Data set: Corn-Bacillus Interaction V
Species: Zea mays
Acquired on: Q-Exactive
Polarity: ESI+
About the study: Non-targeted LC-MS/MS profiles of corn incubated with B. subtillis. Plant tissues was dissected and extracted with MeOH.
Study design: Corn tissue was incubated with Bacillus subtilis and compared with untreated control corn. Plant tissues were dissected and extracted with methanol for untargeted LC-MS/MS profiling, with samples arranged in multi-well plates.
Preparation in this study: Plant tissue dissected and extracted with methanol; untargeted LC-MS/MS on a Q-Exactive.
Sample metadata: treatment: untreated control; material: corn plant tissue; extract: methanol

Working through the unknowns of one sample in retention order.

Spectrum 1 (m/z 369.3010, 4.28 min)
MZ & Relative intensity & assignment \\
79.0552 & 61 & C6H7+ \\
81.0701 & 320 & C6H9+ \\
83.0863 & 70 & C6H11+ \\
93.0710 & 175 & C7H9+ \\
95.0866 & 321 & C7H11+ \\
97.0656 & 110 & C6H9O+ \\
107.0869 & 182 &  \\
109.1023 & 177 & C8H13+ \\
121.1026 & 187 &  \\
123.1180 & 60 & C9H15+ \\
124.0870 & 999 &  \\
133.1028 & 59 &  \\
135.1188 & 165 &  \\
193.1605 & 61 &  \\
203.1299 & 58 &  \\
315.2726 & 57 &  \\
333.2800 & 327 & C22H37O2+ (2 H2O lost) \\
334.2879 & 122 & C22H38O2+• \\
351.2472 & 60 &  \\
351.2892 & 426 & C22H39O3+ (H2O lost) \\
352.3003 & 148 &  \\
353.1780 & 64 &  \\
Call: Ion formula C22H41O4+; adduct and structure open. Confidence 0.93.

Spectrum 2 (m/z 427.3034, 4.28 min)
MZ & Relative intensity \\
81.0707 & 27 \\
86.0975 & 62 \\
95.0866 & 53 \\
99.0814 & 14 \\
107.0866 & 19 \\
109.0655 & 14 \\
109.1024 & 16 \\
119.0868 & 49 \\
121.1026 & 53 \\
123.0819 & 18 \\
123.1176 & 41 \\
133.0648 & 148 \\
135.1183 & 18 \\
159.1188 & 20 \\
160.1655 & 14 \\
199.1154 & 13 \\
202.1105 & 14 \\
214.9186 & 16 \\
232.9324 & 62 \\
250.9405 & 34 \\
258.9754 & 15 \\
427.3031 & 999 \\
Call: By mass alone: 123.1176 C9H15+, 109.0655 C7H9O+, 107.0866 C8H11+, 99.0814 C6H11O+, 95.0866 C7H11+, 86.0975 C5H12N+, 81.0707 C6H9+.

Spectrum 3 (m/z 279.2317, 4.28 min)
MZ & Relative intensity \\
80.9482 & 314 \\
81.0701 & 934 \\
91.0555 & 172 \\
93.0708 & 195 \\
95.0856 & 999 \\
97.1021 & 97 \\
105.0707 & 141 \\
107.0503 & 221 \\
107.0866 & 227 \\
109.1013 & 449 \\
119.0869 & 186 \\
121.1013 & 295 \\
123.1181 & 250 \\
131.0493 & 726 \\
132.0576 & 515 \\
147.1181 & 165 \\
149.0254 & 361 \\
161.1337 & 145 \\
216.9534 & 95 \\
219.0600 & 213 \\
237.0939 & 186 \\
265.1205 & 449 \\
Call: Ion formula C18H31O2+; adduct and structure open.

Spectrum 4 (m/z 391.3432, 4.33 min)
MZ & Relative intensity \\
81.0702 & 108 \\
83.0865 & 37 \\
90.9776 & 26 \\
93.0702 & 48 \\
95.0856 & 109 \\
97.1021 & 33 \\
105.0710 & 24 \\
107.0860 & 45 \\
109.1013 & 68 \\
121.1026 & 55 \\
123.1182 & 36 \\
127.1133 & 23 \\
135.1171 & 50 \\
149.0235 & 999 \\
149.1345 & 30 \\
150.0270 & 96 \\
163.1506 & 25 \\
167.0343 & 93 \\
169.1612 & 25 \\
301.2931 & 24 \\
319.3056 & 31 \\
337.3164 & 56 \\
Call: By mass alone: 109.1013 C8H13+, 95.0856 C7H11+, 81.0702 C6H9+.

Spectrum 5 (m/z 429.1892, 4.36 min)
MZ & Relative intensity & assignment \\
79.0551 & 29 &  \\
81.0345 & 92 & C5H5O+ \\
81.0707 & 29 &  \\
83.0500 & 28 &  \\
86.0972 & 29 &  \\
90.9773 & 54 &  \\
95.0863 & 26 &  \\
97.0661 & 25 &  \\
105.0699 & 114 & C8H9+ \\
107.0866 & 77 & C8H11+ \\
111.0451 & 30 &  \\
119.0857 & 453 & C9H11+ \\
120.0896 & 47 &  \\
121.1020 & 29 &  \\
123.0815 & 28 &  \\
129.0562 & 33 &  \\
133.0650 & 999 & C9H9O+ \\
134.0699 & 97 &  \\
135.0818 & 83 &  \\
147.0665 & 31 &  \\
147.1183 & 25 &  \\
279.1262 & 24 &  \\
Call: Ion formula probably C24H29O7+. Confidence 0.88.

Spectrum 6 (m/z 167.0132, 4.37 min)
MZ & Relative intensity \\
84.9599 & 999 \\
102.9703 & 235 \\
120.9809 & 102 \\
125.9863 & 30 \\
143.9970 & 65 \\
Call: Reads as inorganic or metal-containing ion. Confidence 0.80.

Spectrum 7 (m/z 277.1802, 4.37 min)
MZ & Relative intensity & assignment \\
79.0550 & 50 & C6H7+ \\
80.9481 & 176 &  \\
81.0702 & 190 & C6H9+ \\
91.0551 & 84 & C7H7+ \\
93.0709 & 66 & C7H9+ \\
95.0858 & 117 & C7H11+ \\
105.0711 & 86 &  \\
109.0659 & 59 & C7H9O+ \\
109.1027 & 62 &  \\
111.0455 & 119 &  \\
117.0714 & 69 &  \\
121.1026 & 60 &  \\
135.1182 & 59 &  \\
137.0599 & 999 & C8H9O2+ \\
138.0651 & 80 &  \\
147.1180 & 65 & C11H15+ \\
161.0983 & 58 &  \\
213.9251 & 57 &  \\
219.0600 & 78 &  \\
231.1783 & 61 &  \\
233.1365 & 94 &  \\
277.1835 & 180 &  \\
Call: Ion formula C17H25O3+; adduct and structure open. A better scan would help confirm this. Confidence 0.96.
Possible structures for C17H24O3 [M+H]+ (probability): Onchidal, C=C1CCCC(C)(C)C1CC=C(C=O)C=COC(C)=O (11%); (3-formyl-7,11-dimethyldodeca-1,3,6,10-tetraenyl) acetate, CC(=O)OC=CC(C=O)=CCC=C(C)CCC=C(C)C (5%); CC(=O)OC=CC(C=O)=CCC1C(C)=CCCC1(C)C (4%); not listed (80%)

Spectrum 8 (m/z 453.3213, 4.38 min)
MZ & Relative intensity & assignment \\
81.0707 & 104 & C6H9+ \\
89.0604 & 41 &  \\
93.0706 & 33 & C7H9+ \\
95.0865 & 181 & C7H11+ \\
105.0704 & 36 & C8H9+ \\
107.0863 & 57 & C8H11+ \\
109.1018 & 64 & C8H13+ \\
115.0764 & 36 & C6H11O2+ \\
119.0865 & 47 & C9H11+ \\
121.1026 & 66 &  \\
123.1180 & 61 &  \\
133.0871 & 48 &  \\
133.1028 & 37 &  \\
135.1177 & 37 & C10H15+ \\
145.1024 & 53 & C11H13+ \\
147.1184 & 36 &  \\
159.1187 & 35 &  \\
161.1344 & 40 &  \\
183.1190 & 36 &  \\
413.2734 & 142 &  \\
447.3535 & 51 &  \\
453.3199 & 999 & C26H45O6+ precursor \\
Call: Ion formula probably C26H45O6+. Confidence 0.67.

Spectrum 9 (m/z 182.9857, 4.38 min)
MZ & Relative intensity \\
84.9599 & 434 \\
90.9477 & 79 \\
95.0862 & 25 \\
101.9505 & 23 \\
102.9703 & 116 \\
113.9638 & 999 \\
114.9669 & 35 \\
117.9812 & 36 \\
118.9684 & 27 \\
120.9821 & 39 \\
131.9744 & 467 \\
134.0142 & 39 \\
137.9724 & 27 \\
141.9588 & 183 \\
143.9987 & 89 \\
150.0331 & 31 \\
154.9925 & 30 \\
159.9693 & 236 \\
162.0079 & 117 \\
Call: Reads as inorganic or metal-containing ion. Confidence 0.80.

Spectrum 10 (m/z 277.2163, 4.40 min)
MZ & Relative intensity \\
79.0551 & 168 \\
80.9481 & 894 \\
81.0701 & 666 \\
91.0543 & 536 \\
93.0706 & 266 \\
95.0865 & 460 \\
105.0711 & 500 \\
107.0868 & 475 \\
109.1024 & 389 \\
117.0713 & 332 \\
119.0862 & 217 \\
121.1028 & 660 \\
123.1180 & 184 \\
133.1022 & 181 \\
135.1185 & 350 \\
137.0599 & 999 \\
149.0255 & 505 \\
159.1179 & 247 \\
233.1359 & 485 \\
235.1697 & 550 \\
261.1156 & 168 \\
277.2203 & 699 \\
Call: Mass differences fit C3H6 to 235.1697. By mass alone: 159.1179 C12H15+, 133.1022 C10H13+, 123.1180 C9H15+, 119.0862 C9H11+, 105.0711 C8H9+, 95.0865 C7H11+, 93.0706 C7H9+, 91.0543 C7H7+, 81.0701 C6H9+, 79.0551 C6H7+.

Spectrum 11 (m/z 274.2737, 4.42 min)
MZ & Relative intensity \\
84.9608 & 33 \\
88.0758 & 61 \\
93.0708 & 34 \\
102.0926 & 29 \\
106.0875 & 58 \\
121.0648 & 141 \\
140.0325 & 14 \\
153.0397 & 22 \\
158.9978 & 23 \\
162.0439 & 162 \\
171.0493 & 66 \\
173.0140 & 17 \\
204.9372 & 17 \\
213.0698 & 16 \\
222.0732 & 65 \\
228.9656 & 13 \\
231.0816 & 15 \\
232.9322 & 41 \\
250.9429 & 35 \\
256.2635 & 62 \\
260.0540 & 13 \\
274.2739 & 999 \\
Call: Ion formula probably C16H36NO2+. A better scan would help confirm this.

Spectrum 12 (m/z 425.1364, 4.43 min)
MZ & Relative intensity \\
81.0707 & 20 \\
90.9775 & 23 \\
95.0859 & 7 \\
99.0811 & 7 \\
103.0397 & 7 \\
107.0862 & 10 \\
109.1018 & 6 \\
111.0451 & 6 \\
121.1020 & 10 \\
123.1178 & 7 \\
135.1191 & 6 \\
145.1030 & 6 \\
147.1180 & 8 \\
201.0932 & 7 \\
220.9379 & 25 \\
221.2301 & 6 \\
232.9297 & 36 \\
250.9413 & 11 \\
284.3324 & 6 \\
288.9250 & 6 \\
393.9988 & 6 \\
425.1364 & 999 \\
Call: By mass alone: 147.1180 C11H15+, 123.1178 C9H15+, 121.1020 C9H13+, 111.0451 C6H7O2+, 109.1018 C8H13+, 107.0862 C8H11+, 103.0397 C4H7O3+, 99.0811 C6H11O+, 95.0859 C7H11+, 81.0707 C6H9+.

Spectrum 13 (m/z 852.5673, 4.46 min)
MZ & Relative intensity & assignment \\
81.0668 & 37 &  \\
81.0708 & 217 & C6H9+ \\
85.1022 & 53 & C6H13+ \\
91.0549 & 34 &  \\
95.0855 & 281 & C7H11+ \\
107.0867 & 44 & C8H11+ \\
109.1024 & 167 &  \\
123.1178 & 56 & C9H15+ \\
409.1704 & 176 &  \\
566.6558 & 50 &  \\
575.5037 & 999 & C37H67O4+ \\
576.5081 & 435 &  \\
577.5235 & 154 &  \\
806.6044 & 51 &  \\
Call: Ion formula probably C43H83NO13P+. A better scan would help confirm this. Confidence 0.59.

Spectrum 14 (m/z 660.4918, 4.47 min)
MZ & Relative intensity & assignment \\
87.0446 & 34 &  \\
89.0603 & 43 & C4H9O2+ \\
101.0608 & 128 & C5H9O2+ \\
103.0754 & 999 & C5H11O2+ \\
104.0798 & 39 &  \\
115.0764 & 51 & C6H11O2+ \\
117.0913 & 184 & C6H13O2+ \\
131.0717 & 24 &  \\
135.1187 & 26 &  \\
136.0636 & 151 &  \\
140.0690 & 48 &  \\
147.0442 & 26 &  \\
161.1172 & 352 & C8H17O3+ \\
162.1212 & 28 &  \\
173.9845 & 24 &  \\
219.1617 & 36 &  \\
396.2372 & 26 &  \\
447.3526 & 43 &  \\
501.2559 & 39 &  \\
604.7339 & 36 &  \\
Call: C32H70NO12+; most likely C32H66O12 as [M+NH4]+. No structure assigned. Confidence 0.89.
Possible structures for C32H66O12 [M+NH4]+ (probability): CC(O)COC(C)COC(C)COC(C)COC(C)COC(C)COC(C)COC(C)COC(C)COC(C)COCCO (in silico) (8%); CC(CO)OCC(C)OCC(C)OCC(C)OCC(C)OCC(C)OCC(C)OCC(C)OCC(C)OCC(C)OCCO (in silico) (4%); CCOCC(O)COC(C)COC(C)COC(C)COC(C)COC(C)COC(C)COC(C)COC(C)COC(C)CO (4%); COCCOCCOC(C)COC(C)COC(C)COC(C)COC(C)COC(C)COC(C)COC(C)COCCOC (in silico) (3%); not listed (81%)

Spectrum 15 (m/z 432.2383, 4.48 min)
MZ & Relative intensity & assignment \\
80.0553 & 33 &  \\
81.0708 & 25 &  \\
89.0597 & 59 &  \\
93.0699 & 59 & C7H9+ \\
95.0864 & 33 &  \\
105.0700 & 999 & C8H9+ \\
106.0732 & 104 &  \\
109.1021 & 23 &  \\
111.0450 & 21 &  \\
119.0505 & 36 &  \\
121.0648 & 262 & C8H9O+ \\
122.0693 & 28 &  \\
129.0549 & 44 & C6H9O3+ \\
133.0874 & 32 &  \\
147.0671 & 40 &  \\
267.1223 & 40 &  \\
387.1786 & 41 & C22H27O6+ (C2H7N lost) \\
Call: Ion formula probably C24H34NO6+. Confidence 0.66.
Possible structures for C24H30O6 [M+NH4]+ (probability): Cc1ccc(C2OC3COC(c4ccc(C(C)C)cc4)OC3C(C(O)CO)O2)cc1 (in silico) (9%); CCc1ccc(C2OC3COC(c4ccc(CC)cc4)OC3C(C(O)CO)O2)cc1 (3%); Cc1ccc(C2OCC3OC(c4ccc(C(C)C)cc4)OC(C(O)CO)C3O2)cc1 (in silico) (3%); not listed (85%)

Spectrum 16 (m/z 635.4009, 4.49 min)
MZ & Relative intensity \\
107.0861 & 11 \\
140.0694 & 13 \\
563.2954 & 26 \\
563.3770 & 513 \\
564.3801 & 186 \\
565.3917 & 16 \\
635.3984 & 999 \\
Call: C30H60NaO12+; most likely C30H60O12 as [M+Na]+. No structure assigned. Another ion of the same compound would help confirm this. Confidence 0.89.

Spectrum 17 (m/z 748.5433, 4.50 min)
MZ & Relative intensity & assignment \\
89.0597 & 558 & C4H9O2+ \\
117.0924 & 45 &  \\
133.0860 & 999 & C6H13O3+ \\
134.0902 & 50 &  \\
159.1764 & 21 &  \\
175.1341 & 37 &  \\
191.1303 & 125 & C12H17NO+• \\
249.1736 & 34 &  \\
305.3080 & 22 &  \\
394.1803 & 23 &  \\
447.3575 & 33 &  \\
Call: Ion formula probably C36H78NO14+. Likely class: Organooxygen compounds. Confidence 0.53.

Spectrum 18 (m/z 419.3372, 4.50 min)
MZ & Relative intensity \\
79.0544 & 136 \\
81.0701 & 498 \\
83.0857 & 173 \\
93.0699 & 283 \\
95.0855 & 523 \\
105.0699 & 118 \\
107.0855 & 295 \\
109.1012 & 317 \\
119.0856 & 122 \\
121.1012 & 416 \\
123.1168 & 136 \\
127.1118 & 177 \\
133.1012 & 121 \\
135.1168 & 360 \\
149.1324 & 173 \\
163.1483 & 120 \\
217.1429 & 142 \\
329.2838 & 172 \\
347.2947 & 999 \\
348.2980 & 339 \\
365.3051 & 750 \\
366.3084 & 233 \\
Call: Mass differences fit 3 H2O to 365.3051. By mass alone: 163.1483 C12H19+, 149.1324 C11H17+, 135.1168 C10H15+, 133.1012 C10H13+, 123.1168 C9H15+, 121.1012 C9H13+, 119.0856 C9H11+, 109.1012 C8H13+, 107.0855 C8H11+, 105.0699 C8H9+, 95.0855 C7H11+, 93.0699 C7H9+, 83.0857 C6H11+, 81.0701 C6H9+, 79.0544 C6H7+. Tentative formulas, best first: C23H47O6+ 0.39.

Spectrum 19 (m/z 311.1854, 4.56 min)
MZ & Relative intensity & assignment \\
81.0707 & 47 & C6H9+ \\
93.0707 & 39 &  \\
95.0865 & 54 & C7H11+ \\
109.1013 & 61 & C8H13+ \\
111.0452 & 60 & C6H7O2+ \\
119.0505 & 51 &  \\
121.1024 & 45 &  \\
148.0888 & 41 &  \\
153.0548 & 80 & C8H9O3+ \\
181.0522 & 39 &  \\
189.1156 & 51 &  \\
191.1096 & 54 &  \\
209.1173 & 999 & C12H17O3+ \\
210.1204 & 124 &  \\
237.1121 & 855 & C13H17O4+ (C4H10O lost) \\
238.1151 & 141 &  \\
248.9048 & 73 &  \\
255.1224 & 142 & C13H19O5+ (C4H8 lost) \\
266.9151 & 51 &  \\
275.2047 & 39 &  \\
293.1794 & 66 &  \\
293.2151 & 49 &  \\
Call: C17H27O5+; most likely C17H26O5 as [M+H]+. No structure assigned. Confidence 0.87.

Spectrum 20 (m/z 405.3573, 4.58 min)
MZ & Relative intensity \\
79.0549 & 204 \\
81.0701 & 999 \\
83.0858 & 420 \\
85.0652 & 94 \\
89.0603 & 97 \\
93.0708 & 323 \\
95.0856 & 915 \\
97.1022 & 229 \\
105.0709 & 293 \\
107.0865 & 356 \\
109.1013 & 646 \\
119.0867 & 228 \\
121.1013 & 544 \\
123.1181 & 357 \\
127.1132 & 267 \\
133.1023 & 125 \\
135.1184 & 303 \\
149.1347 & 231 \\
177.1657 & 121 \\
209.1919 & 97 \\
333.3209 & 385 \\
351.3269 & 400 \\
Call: Mass differences fit 3 H2O to 351.3269. Tentative formulas, best first: C23H49O5+ 0.55. The first would be C23H48O5 as [M+H]+. Assuming C23H49O5+: fragment formulas: 351.3269 C23H43O2+, 133.1023 C10H13+, 121.1013 C9H13+, 119.0867 C9H11+, 109.1013 C8H13+, 107.0865 C8H11+, 105.0709 C8H9+, 97.1022 C7H13+, 95.0856 C7H11+, 93.0708 C7H9+, 85.0652 C5H9O+, 83.0858 C6H11+, 81.0701 C6H9+, 79.0549 C6H7+.

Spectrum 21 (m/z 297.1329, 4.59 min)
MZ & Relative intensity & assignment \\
81.0337 & 21 &  \\
83.0493 & 21 &  \\
105.0699 & 28 &  \\
107.0856 & 24 &  \\
123.0805 & 21 &  \\
133.0648 & 999 & C9H9O+ \\
134.0681 & 123 &  \\
145.1012 & 108 & C11H13+ \\
204.9334 & 24 &  \\
232.9283 & 102 &  \\
250.9386 & 62 &  \\
Call: C15H21O6+; most likely C15H20O6 as [M+H]+. No structure assigned. Confidence 0.86.

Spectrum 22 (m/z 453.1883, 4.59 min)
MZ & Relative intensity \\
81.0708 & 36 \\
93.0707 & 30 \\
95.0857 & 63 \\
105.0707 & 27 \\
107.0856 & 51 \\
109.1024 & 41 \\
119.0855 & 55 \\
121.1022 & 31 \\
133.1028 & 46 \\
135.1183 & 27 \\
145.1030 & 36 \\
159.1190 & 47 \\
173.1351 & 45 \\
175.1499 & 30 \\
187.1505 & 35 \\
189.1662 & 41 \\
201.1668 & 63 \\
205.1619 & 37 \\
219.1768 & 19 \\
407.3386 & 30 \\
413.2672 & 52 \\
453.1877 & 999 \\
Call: Ion formula C24H30NaO7+; adduct and structure open. Another ion of the same compound would help confirm this.
